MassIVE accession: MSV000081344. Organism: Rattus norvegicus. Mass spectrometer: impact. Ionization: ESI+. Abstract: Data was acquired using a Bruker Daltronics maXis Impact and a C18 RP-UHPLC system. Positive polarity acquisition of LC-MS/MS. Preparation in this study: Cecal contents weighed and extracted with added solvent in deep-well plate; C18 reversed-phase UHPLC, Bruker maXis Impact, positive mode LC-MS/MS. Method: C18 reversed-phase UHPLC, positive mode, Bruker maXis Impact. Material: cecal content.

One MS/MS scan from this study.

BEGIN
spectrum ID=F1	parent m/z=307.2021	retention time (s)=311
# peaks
(249.040,34.42); (247.181,14.82) [C15H23N2O+ loss of C2H4O2]; (231.031,10.44); (206.034,5.20); (183.121,11.76)
(182.118,100.00) [C10H16NO2+]; (180.102,28.22) [C10H14NO2+]; (164.109,16.17) [C10H14NO+]; (136.113,8.40) [C9H14N+]; (126.092,10.29) [C7H12NO+]
(123.100,5.39); (122.096,94.38) [C8H12N+]; (105.068,6.90) [C8H9+]; (83.085,6.29) [C6H11+]
END
Tentative composition C17H27N2O3+.
